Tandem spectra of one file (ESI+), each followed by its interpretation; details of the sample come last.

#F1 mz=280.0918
72.081|92 C4H10N+
81.034|150 C5H5O+
84.081|497 C5H10N+
86.096|178 C5H12N+
97.028|97 C5H5O2+
104.107|739 C5H14NO+
112.076|100 C6H10NO+
118.086|123 C5H12NO2+
128.070|333 C6H10NO2+
130.086|311 C6H12NO2+
196.097|93
216.123|177
221.018|875 C5H11NaO6P+
225.123|146
244.117|276
262.128|1000
263.131|145
280.091|330 C8H20NNaO6P+ (precursor)
ID: Best ion formula, uncertain: C8H20NNaO6P+. Confidence 0.80. RT 16 s.

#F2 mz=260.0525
70.065|76 C4H8N+
72.081|90 C4H10N+
84.044|127 C4H6NO+
84.081|738 C5H10N+
86.097|1000 C5H12N+
104.107|224 C5H14NO+
105.110|243
129.102|426
130.050|283 C5H8NO3+
130.086|352 C6H12NO2+
130.097|52
132.102|166
147.076|456
147.113|505
148.061|70 C5H10NO4+
213.123|59
243.170|53
260.053|685 C6H15NO8P+ (precursor)
ID: Best ion formula, uncertain: C6H15NO8P+. This spectrum alone may not be enough to confirm it. Confidence 0.67. RT 17 s.
Possible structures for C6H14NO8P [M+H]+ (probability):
  glycero-3-phosphoserine, NC(COP(=O)(O)OCC(O)CO)C(=O)O, p=46%
  not listed, p=54%

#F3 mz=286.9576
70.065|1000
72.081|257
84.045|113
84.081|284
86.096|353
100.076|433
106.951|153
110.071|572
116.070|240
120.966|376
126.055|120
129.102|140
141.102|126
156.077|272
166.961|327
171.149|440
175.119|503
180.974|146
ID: Small ions: 86.096 C5H12N+, 84.081 C5H10N+, 84.045 C4H6NO+, 72.081 C4H10N+, 70.065 C4H8N+. No confident formula. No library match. RT 15 s.

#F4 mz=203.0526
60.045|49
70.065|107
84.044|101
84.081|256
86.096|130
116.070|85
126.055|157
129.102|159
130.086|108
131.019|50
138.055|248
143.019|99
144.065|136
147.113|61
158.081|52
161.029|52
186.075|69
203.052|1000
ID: Small ions: 84.044 C4H6NO+, 60.045 C2H6NO+. No confident formula. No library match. RT 16 s.

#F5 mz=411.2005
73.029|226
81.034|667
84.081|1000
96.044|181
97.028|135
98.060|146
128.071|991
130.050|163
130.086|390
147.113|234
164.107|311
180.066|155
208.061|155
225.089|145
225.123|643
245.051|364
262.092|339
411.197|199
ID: Small ions: 147.113 C6H15N2O2+, 130.050 C5H8NO3+, 84.081 C5H10N+, 81.034 C5H5O+, 73.029 C3H5O2+. No confident formula. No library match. RT 17 s.

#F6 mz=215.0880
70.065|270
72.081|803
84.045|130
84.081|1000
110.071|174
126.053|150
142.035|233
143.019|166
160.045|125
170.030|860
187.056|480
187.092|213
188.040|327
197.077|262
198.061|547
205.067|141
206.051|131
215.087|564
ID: Mass differences fit NH3 to 198.061, H2O to 197.077, C2H4 to 187.056, C2H7N to 170.030. No confident formula. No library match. RT 15 s.

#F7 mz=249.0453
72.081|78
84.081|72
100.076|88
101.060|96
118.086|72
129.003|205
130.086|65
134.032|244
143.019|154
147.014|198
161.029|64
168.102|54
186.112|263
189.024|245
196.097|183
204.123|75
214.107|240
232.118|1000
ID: Mass differences fit C2H4O2 to 189.024. No confident formula. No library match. RT 16 s.

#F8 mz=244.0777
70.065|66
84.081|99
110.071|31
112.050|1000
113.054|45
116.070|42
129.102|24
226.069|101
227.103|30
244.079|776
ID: Likely formula C8H15NO6 ([M+Na]+, ion C8H15NNaO6+). RT 17 s.

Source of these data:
Sample origin: Mus musculus
MS platform: Q Exactive
Strain: C57BL/6N
Method: C18 UHPLC, Q Exactive, positive mode
Material: feces
Data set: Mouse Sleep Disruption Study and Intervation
Keywords: Sleep Disruption
